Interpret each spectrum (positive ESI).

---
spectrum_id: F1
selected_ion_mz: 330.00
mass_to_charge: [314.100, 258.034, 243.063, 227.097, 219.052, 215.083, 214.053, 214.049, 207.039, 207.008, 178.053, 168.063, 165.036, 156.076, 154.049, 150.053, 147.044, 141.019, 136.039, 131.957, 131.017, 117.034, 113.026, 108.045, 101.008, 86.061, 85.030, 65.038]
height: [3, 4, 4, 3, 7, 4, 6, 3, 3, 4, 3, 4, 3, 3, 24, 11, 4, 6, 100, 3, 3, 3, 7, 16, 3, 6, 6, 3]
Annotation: No annotation. Eluted at 307 s. Collision energy 15.

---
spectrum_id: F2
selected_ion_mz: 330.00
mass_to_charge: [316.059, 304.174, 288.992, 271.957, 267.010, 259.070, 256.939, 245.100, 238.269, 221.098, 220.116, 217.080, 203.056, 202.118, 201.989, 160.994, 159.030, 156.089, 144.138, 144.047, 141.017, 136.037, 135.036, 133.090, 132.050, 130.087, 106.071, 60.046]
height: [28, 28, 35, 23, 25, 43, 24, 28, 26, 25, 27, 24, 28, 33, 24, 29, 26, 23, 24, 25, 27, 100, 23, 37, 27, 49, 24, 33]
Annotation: Unknown. Eluted at 309 s. Collision energy 15.

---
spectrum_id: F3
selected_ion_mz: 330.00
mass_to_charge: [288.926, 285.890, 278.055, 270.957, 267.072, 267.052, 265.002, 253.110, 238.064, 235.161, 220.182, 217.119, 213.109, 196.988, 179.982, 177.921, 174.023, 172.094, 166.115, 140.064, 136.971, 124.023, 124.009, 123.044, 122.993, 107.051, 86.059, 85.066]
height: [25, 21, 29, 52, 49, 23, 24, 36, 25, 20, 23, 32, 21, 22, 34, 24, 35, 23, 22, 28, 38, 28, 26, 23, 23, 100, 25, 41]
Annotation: Not annotated. Eluted at 315 s. Collision energy 15.

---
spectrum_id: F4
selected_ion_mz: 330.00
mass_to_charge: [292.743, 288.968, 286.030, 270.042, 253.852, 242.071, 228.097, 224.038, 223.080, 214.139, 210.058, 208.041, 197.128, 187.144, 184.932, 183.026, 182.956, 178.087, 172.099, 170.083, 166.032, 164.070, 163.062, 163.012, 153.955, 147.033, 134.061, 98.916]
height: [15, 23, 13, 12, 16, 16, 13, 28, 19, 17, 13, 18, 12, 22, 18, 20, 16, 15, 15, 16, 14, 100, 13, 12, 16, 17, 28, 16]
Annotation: Not annotated. Eluted at 317 s. Collision energy 15.

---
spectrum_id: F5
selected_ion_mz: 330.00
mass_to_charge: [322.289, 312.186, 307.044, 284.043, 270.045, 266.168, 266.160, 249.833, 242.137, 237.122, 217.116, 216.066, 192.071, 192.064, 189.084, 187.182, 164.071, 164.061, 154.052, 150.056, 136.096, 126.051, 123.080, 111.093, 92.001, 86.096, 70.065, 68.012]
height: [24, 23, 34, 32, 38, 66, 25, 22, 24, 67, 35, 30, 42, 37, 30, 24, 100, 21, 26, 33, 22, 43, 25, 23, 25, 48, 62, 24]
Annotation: Unknown. Eluted at 321 s. Collision energy 15.

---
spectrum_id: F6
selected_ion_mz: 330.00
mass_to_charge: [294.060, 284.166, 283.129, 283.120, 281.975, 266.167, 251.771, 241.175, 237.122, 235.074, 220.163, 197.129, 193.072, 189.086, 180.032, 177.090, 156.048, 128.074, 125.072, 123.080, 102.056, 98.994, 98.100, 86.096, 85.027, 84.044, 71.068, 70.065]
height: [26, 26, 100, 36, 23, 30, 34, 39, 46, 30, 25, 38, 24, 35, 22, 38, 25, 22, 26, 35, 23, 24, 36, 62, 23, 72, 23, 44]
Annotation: Unknown. Eluted at 323 s. Collision energy 15.

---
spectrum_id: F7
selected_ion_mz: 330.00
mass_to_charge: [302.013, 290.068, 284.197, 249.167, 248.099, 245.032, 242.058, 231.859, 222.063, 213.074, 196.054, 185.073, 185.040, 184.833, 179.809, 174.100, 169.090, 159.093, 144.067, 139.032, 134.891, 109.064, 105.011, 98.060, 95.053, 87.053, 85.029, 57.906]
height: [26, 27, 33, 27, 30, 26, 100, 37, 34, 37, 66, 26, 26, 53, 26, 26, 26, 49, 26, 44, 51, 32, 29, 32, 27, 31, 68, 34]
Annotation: No annotation. Eluted at 330 s. Collision energy 15.

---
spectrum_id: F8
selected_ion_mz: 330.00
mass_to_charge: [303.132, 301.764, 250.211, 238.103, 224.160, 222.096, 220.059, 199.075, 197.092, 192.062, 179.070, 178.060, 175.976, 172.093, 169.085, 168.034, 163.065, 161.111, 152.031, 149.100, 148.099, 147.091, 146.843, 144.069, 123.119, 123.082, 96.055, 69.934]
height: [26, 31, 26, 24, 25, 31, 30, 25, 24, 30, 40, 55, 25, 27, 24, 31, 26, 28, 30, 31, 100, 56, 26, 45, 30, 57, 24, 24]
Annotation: No annotation. Eluted at 340 s. Collision energy 15.

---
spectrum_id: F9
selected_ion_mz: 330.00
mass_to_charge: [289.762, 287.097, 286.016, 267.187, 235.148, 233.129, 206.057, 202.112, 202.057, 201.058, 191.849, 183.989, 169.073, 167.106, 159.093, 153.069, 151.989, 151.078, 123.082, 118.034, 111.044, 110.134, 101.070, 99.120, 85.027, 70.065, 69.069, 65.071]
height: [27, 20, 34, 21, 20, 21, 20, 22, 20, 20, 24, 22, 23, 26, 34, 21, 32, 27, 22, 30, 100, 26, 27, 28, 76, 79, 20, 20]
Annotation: No confident match or formula. Eluted at 359 s. Collision energy 15.

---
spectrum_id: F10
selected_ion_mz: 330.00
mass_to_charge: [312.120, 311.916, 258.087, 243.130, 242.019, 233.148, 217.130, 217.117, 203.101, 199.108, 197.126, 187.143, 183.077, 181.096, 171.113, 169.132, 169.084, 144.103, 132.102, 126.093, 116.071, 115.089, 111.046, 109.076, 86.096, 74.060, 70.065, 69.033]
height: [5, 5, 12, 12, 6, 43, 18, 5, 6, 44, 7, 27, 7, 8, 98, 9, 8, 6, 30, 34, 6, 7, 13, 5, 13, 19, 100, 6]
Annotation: Not annotated. Eluted at 361 s. Collision energy 15.

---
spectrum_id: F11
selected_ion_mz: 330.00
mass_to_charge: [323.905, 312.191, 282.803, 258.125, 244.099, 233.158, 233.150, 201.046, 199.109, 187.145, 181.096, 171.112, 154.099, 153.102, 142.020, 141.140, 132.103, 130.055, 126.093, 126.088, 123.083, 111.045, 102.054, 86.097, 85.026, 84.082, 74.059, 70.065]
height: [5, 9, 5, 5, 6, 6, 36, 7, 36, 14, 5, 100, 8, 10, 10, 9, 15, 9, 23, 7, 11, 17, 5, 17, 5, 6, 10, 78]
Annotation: Not annotated. Eluted at 363 s. Collision energy 15.

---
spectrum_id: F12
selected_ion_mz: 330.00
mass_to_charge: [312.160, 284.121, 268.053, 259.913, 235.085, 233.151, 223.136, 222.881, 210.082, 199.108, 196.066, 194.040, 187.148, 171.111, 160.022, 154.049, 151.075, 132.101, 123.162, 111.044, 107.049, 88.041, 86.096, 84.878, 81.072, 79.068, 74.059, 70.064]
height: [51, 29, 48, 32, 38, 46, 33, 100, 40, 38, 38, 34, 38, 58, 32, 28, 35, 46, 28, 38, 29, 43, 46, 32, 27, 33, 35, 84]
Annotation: Unassigned. Eluted at 365 s. Collision energy 15.

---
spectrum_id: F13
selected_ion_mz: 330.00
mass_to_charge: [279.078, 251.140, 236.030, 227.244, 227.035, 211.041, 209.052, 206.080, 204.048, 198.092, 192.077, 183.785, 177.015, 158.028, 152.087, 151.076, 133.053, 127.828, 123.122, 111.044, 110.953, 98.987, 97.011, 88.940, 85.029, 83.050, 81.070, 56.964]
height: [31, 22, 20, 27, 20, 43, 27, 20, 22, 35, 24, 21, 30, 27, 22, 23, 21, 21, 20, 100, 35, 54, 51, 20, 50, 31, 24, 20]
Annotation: No annotation. Eluted at 367 s. Collision energy 15.

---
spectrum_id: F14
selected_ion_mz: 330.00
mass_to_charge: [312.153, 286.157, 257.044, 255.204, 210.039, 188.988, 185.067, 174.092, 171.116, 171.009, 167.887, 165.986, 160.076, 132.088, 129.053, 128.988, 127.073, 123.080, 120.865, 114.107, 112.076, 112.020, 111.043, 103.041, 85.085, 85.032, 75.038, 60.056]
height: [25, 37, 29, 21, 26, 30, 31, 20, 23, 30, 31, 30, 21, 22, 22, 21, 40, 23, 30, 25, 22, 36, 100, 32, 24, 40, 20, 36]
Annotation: No confident match or formula. Eluted at 374 s. Collision energy 15.

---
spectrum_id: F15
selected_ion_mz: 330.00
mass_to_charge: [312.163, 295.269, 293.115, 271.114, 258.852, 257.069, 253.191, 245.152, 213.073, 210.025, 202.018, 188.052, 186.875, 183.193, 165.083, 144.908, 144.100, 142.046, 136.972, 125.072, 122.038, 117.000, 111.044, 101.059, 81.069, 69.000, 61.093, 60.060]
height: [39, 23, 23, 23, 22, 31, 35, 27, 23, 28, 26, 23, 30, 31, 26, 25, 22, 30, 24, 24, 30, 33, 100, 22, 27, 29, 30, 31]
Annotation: Unknown. Eluted at 378 s. Collision energy 15.

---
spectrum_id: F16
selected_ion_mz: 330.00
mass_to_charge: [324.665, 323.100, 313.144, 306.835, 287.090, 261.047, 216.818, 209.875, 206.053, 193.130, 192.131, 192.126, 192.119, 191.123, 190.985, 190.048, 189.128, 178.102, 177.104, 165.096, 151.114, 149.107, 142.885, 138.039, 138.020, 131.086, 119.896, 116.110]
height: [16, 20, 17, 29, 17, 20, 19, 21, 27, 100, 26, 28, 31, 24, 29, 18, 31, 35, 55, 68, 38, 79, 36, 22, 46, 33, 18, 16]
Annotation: No annotation. Eluted at 384 s. Collision energy 15.

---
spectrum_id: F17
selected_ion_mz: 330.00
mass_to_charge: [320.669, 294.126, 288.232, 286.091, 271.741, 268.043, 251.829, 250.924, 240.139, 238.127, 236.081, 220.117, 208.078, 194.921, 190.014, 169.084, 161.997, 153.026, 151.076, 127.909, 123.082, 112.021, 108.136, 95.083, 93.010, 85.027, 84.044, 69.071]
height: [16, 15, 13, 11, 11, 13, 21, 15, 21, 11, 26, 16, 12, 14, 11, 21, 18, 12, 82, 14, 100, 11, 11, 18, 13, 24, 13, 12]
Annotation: Unknown. Eluted at 390 s. Collision energy 15.

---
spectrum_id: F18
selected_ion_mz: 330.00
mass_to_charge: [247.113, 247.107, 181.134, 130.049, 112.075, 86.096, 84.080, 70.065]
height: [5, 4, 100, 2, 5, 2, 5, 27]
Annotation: No annotation. Eluted at 399 s. Collision energy 15.

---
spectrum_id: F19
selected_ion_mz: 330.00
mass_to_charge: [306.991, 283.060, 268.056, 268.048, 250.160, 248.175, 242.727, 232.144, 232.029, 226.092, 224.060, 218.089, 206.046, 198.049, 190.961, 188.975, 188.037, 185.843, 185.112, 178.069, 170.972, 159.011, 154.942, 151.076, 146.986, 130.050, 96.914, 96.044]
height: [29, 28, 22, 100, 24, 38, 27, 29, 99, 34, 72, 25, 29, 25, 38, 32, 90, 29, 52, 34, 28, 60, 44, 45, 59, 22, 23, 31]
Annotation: Not annotated. Eluted at 409 s. Collision energy 15.

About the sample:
MS platform: Waters SYNAPT G2-S
